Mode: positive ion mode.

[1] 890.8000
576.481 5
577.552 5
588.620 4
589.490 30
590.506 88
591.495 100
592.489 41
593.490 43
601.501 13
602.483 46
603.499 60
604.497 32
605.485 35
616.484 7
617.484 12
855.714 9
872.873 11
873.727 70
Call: Best ion formula, uncertain: C56H106NO6+. The selected precursor is its M+2 isotope peak. Retention 1662 s.

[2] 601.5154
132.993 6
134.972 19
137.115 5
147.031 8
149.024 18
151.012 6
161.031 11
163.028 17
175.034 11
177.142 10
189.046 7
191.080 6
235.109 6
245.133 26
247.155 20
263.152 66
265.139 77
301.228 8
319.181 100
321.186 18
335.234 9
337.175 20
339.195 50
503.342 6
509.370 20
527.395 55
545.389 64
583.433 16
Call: Best ion formula, uncertain: C39H69O4+. This scan alone may not settle the call. Much of the strong signal is not assigned to this ion. Retention 1650 s.

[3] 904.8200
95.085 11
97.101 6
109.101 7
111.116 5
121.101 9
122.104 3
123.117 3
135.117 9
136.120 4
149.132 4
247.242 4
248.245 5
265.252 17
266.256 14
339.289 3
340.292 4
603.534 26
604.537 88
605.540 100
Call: Composition C57H108NO6+; not identified further. The selected precursor is its M+2 isotope peak. Retention 1671 s.

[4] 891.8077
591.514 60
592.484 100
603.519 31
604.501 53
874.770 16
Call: Best ion formula, uncertain: C55H107N2O6+. This ion alone may not settle the call. Retention 1678 s.

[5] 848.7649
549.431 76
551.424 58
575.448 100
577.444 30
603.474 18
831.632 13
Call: Composition C53H102NO6+; not identified further. This scan alone may not settle the call. Much of the strong signal is not assigned to this ion. Retention 1651 s.

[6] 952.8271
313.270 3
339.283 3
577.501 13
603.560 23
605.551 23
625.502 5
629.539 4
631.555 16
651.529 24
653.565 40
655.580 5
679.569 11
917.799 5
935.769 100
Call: Best ion formula, uncertain: C61H110NO6+. Retention 1666 s.

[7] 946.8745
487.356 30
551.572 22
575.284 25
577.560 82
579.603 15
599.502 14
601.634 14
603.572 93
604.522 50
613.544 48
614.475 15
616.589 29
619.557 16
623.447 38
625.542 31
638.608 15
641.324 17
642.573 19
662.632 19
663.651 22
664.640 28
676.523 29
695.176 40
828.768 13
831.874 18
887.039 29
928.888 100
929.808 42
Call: Best ion formula, uncertain: C60H116NO6+. Retention 1676 s.

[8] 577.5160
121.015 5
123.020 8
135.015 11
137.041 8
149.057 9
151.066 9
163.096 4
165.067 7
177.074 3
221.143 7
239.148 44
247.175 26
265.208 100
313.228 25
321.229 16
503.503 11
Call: Composition C37H69O4+; not identified further. This scan alone may not settle the call. Much of the strong signal is not assigned to this ion. Retention 1672 s.

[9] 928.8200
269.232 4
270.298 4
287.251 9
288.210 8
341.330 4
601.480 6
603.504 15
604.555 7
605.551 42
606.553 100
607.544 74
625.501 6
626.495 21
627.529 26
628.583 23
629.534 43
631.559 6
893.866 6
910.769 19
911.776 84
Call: Composition C59H108NO6+; not identified further. The selected precursor is its M+2 isotope peak. Retention 1670 s.

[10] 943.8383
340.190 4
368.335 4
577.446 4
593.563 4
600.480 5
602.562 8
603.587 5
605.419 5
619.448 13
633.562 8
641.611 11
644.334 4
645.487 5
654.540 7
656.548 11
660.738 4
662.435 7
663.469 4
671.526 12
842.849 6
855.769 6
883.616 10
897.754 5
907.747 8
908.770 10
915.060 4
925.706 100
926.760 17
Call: Best ion formula, uncertain: C59H111N2O6+. This ion alone may not settle the call. Retention 1676 s.

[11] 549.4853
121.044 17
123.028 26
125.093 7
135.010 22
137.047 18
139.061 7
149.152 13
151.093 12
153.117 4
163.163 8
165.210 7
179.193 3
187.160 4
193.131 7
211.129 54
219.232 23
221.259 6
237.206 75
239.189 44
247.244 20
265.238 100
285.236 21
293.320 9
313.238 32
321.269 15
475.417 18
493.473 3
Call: Composition C35H65O4+; not identified further. This scan alone may not settle the call. Much of the strong signal is not assigned to this ion. Retention 1648 s.

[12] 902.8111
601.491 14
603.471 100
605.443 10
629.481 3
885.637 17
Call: Best ion formula, uncertain: C57H108NO6+. Much of the strong signal is not assigned to this ion. Retention 1675 s.

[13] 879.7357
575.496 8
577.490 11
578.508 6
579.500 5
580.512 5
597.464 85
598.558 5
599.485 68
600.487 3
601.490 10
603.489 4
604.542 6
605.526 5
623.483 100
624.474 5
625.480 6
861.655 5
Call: Composition C55H100NaO6+; not identified further. This scan alone may not settle the call. Retention 1651 s.

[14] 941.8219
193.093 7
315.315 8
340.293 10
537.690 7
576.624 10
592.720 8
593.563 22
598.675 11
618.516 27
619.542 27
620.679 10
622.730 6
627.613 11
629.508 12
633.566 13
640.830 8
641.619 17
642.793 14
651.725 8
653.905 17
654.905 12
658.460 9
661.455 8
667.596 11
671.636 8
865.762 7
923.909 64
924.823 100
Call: Best ion formula, uncertain: C59H109N2O6+. This ion alone may not settle the call. Retention 1654 s.
Peaks: 924.823: C59H108N2O5+•; 865.762: C57H101O5+; 667.596: C40H79N2O5+; 633.566: C40H75NO4+•; 619.542: C38H71N2O4+

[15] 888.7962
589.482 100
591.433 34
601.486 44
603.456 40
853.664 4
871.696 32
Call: Composition C56H106NO6+; not identified further. This scan alone may not settle the call. Much of the strong signal is not assigned to this ion. Retention 1658 s.

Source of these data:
Sample origin: Homo sapiens
Instrument: LTQ Velos ETD
Method: LC-MS/MS lipidomics, positive mode
Material: blood plasma
Clinical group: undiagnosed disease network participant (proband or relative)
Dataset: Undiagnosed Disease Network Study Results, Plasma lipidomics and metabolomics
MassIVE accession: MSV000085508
